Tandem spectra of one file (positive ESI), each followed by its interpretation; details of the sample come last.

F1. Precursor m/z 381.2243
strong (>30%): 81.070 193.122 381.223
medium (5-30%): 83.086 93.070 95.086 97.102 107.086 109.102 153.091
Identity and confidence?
Low-mass fragments fit 109.102 C8H13+, 107.086 C8H11+, 97.102 C7H13+, 95.086 C7H11+, 93.070 C7H9+, 83.086 C6H11+, 81.070 C6H9+. Candidate ion formulas, none certain: C19H34NaO6+ 0.32. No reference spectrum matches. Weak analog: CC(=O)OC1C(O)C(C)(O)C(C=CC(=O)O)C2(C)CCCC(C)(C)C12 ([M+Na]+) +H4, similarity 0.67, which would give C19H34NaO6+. Elutes at 676 s.

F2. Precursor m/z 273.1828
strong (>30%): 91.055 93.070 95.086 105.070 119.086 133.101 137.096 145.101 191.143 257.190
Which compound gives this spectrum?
Possibly a dimer of the ion at 137.096. Low-mass fragments fit 137.096 C9H13O+, 133.101 C10H13+, 119.086 C9H11+, 105.070 C8H9+, 95.086 C7H11+, 93.070 C7H9+, 91.055 C7H7+. No formula scored well. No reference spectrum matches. Elutes at 680 s.

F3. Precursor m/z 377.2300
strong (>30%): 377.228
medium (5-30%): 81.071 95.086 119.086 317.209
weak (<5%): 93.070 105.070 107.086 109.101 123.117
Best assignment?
Mass differences fit C2H4O2 to 317.209. Low-mass fragments fit 123.117 C9H15+, 119.086 C9H11+, 109.101 C8H13+, 107.086 C8H11+, 105.070 C8H9+, 95.086 C7H11+, 93.070 C7H9+. No formula scored well. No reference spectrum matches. Elutes at 704 s.

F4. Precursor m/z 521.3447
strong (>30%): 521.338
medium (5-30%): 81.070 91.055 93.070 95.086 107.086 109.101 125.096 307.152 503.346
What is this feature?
Low-mass fragments fit 125.096 C8H13O+, 109.101 C8H13+, 107.086 C8H11+, 95.086 C7H11+, 93.070 C7H9+, 91.055 C7H7+, 81.070 C6H9+. No formula scored well. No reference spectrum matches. Elutes at 699 s.

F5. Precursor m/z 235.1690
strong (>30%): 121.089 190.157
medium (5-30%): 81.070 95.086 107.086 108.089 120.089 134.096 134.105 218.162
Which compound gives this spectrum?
Ion C15H23O2+, likely [M+H]+ of C15H22O2; structure open. Much of the strong signal is not assigned to this ion. Elutes at 690 s.

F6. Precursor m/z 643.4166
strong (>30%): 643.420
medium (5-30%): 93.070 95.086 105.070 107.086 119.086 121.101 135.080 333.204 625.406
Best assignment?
Mass differences fit H2O to 625.406. Low-mass fragments fit 135.080 C9H11O+, 121.101 C9H13+, 119.086 C9H11+, 107.086 C8H11+, 105.070 C8H9+, 95.086 C7H11+, 93.070 C7H9+. No formula scored well. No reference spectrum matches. Elutes at 701 s.

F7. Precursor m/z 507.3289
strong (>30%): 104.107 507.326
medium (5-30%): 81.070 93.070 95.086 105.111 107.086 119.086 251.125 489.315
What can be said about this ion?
Low-mass fragments fit 119.086 C9H11+, 107.086 C8H11+, 104.107 C5H14NO+, 95.086 C7H11+, 93.070 C7H9+, 81.070 C6H9+. No formula scored well. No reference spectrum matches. Elutes at 685 s.

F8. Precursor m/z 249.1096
strong (>30%): 81.070 [C6H9+ (loss of C6H9NaO4)] 93.070 [C7H9+ (loss of C5H9NaO4)] 95.086 [C7H11+ (loss of C5H7NaO4)] 107.086 [C8H11+ (loss of C4H7NaO4)] 109.101 [C8H13+ (loss of C4H5NaO4)] 119.049 [C8H7O+ (loss of C4H11NaO3)] 119.086 [C9H11+ (loss of C3H7NaO4)] 121.101 [C9H13+ (loss of C3H5NaO4)] 133.101 [C10H13+ (loss of C2H5NaO4)] 249.110 [C12H18NaO4+ precursor]
What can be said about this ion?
Ion C12H18NaO4+, likely [M+Na]+ of C12H18O4; structure open. (p = 0.88). Elutes at 679 s.

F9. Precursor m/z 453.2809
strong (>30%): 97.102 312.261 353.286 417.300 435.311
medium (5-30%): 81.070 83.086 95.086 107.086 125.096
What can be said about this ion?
Low-mass fragments fit 125.096 C8H13O+, 107.086 C8H11+, 97.102 C7H13+, 95.086 C7H11+, 83.086 C6H11+, 81.070 C6H9+. No formula scored well. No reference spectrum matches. Elutes at 697 s.

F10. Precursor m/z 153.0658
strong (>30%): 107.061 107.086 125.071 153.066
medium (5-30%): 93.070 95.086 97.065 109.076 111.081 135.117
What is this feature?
Ion C7H9N2O2+, likely [M+H]+ of C7H8N2O2; structure open. Elutes at 703 s.

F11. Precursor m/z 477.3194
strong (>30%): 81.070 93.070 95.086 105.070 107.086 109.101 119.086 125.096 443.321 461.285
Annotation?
Low-mass fragments fit 125.096 C8H13O+, 119.086 C9H11+, 109.101 C8H13+, 107.086 C8H11+, 105.070 C8H9+, 95.086 C7H11+, 93.070 C7H9+, 81.070 C6H9+. No formula scored well. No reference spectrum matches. Elutes at 687 s.

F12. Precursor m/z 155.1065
strong (>30%): 72.938 81.070 [C6H9+ (loss of C3H6O2)] 90.948 95.086 [C7H11+ (loss of C2H4O2)] 109.102 [C8H13+ (loss of CH2O2)] 113.964 131.974
medium (5-30%): 83.086 [C6H11+ (loss of C3H4O2)] 91.055 [C7H7+ (loss of C2H8O2)] 111.081 [C7H11O+ (loss of C2H4O)]
Which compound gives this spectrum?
Ion C9H15O2+, likely [M+H]+ of C9H14O2; structure open. (p = 0.82). Elutes at 681 s.
Structure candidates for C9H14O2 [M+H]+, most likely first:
  4-Oxo-2-nonenal, CCCCCC(=O)C=CC=O (0.06)
  5-pentyl-3H-furan-2-one, CCCCCC1=CCC(=O)O1 (0.06)
  2-propan-2-ylcyclohexane-1,4-dione, CC(C)C1CC(=O)CCC1=O (0.03)
  not listed (0.85)

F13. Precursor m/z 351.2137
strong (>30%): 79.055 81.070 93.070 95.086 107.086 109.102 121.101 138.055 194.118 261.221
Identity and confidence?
Low-mass fragments fit 138.055 C7H8NO2+, 121.101 C9H13+, 109.102 C8H13+, 107.086 C8H11+, 95.086 C7H11+, 93.070 C7H9+, 81.070 C6H9+. No formula scored well. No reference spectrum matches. Elutes at 674 s.

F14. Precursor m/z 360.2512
strong (>30%): 81.070 [C6H9+] 93.070 [C7H9+] 95.086 [C7H11+] 109.101 [C8H13+] 218.118
medium (5-30%): 83.086 [C6H11+] 121.101 [C9H13+] 135.117 [C10H15+] 344.223 345.210
Identity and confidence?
Best ion formula, uncertain: C20H35NNaO3+. This ion alone may not settle the call. (p = 0.70). Elutes at 695 s.

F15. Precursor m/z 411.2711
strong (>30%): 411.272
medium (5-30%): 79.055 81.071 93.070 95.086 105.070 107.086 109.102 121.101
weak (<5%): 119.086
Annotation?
Low-mass fragments fit 121.101 C9H13+, 119.086 C9H11+, 109.102 C8H13+, 107.086 C8H11+, 105.070 C8H9+, 95.086 C7H11+, 93.070 C7H9+, 79.055 C6H7+. No formula scored well. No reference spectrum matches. Elutes at 678 s.

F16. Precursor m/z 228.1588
strong (>30%): 70.066 [C4H8N+ (loss of C8H14O3)] 86.097 [C5H12N+ (loss of C7H10O3)] 109.102 [C8H13+ (loss of C4H9NO3)] 116.071 [C5H10NO2+ (loss of C7H12O)]
medium (5-30%): 81.070 [C6H9+ (loss of C6H13NO3)] 91.055 [C7H7+ (loss of C5H15NO3)] 95.086 [C7H11+ (loss of C5H11NO3)] 141.066 173.117 [C9H17O3+ (loss of C3H5N)] 187.072
Which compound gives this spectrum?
Best ion formula, uncertain: C12H22NO3+. (p = 0.59). Elutes at 692 s.

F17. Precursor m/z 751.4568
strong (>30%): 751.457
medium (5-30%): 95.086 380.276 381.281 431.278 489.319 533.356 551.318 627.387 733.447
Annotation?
Mass differences fit H2O to 733.447. Low-mass fragments fit 95.086 C7H11+. No formula scored well. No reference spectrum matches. Elutes at 710 s.

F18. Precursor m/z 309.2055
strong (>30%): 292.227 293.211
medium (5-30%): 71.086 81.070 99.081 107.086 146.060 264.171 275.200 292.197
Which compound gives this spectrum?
Best ion formula, uncertain: C18H29O4+. Elutes at 677 s.

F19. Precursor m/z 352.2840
strong (>30%): 81.070 [C6H9+] 93.070 [C7H9+] 95.086 [C7H11+] 100.040 [C4H6NO2+] 109.101 [C8H13+] 253.272 261.221 [C18H29O+ (loss of C3H9NO2)] 307.246 325.257 335.279
What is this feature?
Best ion formula, uncertain: C21H38NO3+. (p = 0.88). Elutes at 686 s.

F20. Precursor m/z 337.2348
strong (>30%): 81.070 [C6H9+] 83.086 [C6H11+] 93.070 [C7H9+] 95.086 [C7H11+] 107.086 [C8H11+] 109.102 [C8H13+] 121.101 [C9H13+] 133.101 [C10H13+] 135.117 [C10H15+] 211.094 [C9H16NaO4+ (loss of C9H18)]
Annotation?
Best ion formula, uncertain: C18H34NaO4+. The call may need more than this one scan. (p = 0.65). Elutes at 712 s.

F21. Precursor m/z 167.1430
strong (>30%): 81.070 [C6H9+ (loss of C5H10O)] 95.086 [C7H11+ (loss of C4H8O)] 109.065 [C7H9O+ (loss of C4H10)]
medium (5-30%): 79.055 [C6H7+ (loss of C5H12O)] 83.086 [C6H11+ (loss of C5H8O)] 95.050 [C6H7O+ (loss of C5H12)] 109.102 [C8H13+ (loss of C3H6O)] 123.081 [C8H11O+ (loss of C3H8)] 123.117 [C9H15+ (loss of C2H4O)] 151.112 [C10H15O+ (loss of CH4)]
What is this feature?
Ion C11H19O+, likely [M+H]+ of C11H18O; structure open. (p = 0.82). Elutes at 689 s.

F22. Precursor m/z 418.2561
strong (>30%): 119.086 [C9H11+] 191.081 259.144 400.246 [C22H35NNaO4+ (loss of H2O)] 418.258 [C22H37NNaO5+ precursor]
medium (5-30%): 86.097 [C5H12N+] 91.055 [C7H7+] 120.089 282.315 400.296
Identity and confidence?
Best ion formula, uncertain: C22H37NNaO5+. (p = 0.59). Elutes at 676 s.

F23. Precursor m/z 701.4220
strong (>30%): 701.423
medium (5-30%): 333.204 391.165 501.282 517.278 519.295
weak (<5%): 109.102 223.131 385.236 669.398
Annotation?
Low-mass fragments fit 109.102 C8H13+. No formula scored well. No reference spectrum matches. Elutes at 705 s.

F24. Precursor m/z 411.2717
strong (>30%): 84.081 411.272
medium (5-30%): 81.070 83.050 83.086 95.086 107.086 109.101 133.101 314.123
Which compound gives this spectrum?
Low-mass fragments fit 133.101 C10H13+, 109.101 C8H13+, 107.086 C8H11+, 95.086 C7H11+, 84.081 C5H10N+, 83.086 C6H11+, 83.050 C5H7O+, 81.070 C6H9+. No formula scored well. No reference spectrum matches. Elutes at 705 s.

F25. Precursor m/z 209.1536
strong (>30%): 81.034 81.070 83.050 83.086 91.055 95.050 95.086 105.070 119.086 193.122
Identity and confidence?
Low-mass fragments fit 119.086 C9H11+, 105.070 C8H9+, 95.086 C7H11+, 95.050 C6H7O+, 91.055 C7H7+, 83.086 C6H11+, 83.050 C5H7O+, 81.070 C6H9+. No formula scored well. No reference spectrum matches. Elutes at 687 s.

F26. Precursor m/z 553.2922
strong (>30%): 81.070 [C6H9+] 95.086 [C7H11+] 107.086 [C8H11+] 109.101 [C8H13+] 122.060 [C7H8NO+] 139.087 [C7H11N2O+] 164.071 [C9H10NO2+] 183.077 [C8H11N2O3+] 535.279
medium (5-30%): 140.070 [C7H10NO2+]
Which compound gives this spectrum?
Best ion formula, uncertain: C31H41N2O7+. (p = 0.88). Elutes at 686 s.

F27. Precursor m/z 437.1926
strong (>30%): 437.194 [C24H30NaO6+ precursor]
medium (5-30%): 81.070 [C6H9+] 93.070 [C7H9+] 95.086 [C7H11+] 97.102 [C7H13+] 107.086 [C8H11+] 109.102 [C8H13+] 125.096 [C8H13O+] 401.307 419.323
What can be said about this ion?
Best ion formula, uncertain: C24H30NaO6+. This scan alone may not settle the call. (p = 0.69). Elutes at 706 s.
Structure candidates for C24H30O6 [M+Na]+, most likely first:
  Eplerenone, COC(=O)C1CC2=CC(=O)CCC2(C)C23OC2CC2(C)C(CCC24CCC(=O)O4)C13 (0.16)
  not listed (0.84)

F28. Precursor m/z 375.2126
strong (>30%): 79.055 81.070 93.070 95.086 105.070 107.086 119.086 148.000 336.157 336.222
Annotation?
Low-mass fragments fit 119.086 C9H11+, 107.086 C8H11+, 105.070 C8H9+, 95.086 C7H11+, 93.070 C7H9+, 79.055 C6H7+. No formula scored well. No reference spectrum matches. Elutes at 681 s.

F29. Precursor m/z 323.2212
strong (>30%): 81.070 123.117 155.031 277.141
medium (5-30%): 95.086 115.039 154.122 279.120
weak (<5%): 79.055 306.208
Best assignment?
The ion is C19H31O4+. This scan alone may not settle the call. Much of the strong signal is not assigned to this ion. Elutes at 674 s.

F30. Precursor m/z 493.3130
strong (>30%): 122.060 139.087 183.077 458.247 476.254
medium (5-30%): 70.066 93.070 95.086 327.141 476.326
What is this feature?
Low-mass fragments fit 139.087 C7H11N2O+, 122.060 C7H8NO+, 95.086 C7H11+, 93.070 C7H9+. No formula scored well. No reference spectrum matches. Elutes at 697 s.

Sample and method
Sample origin: Streptomyces clavuligerus
MS platform: Q Exactive
Run details: extract: methanol; genotype: nocE overexpression
Project: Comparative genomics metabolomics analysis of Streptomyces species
Keywords: Clavulanic acid, Streptomyces, Microbial metabolomics
Repository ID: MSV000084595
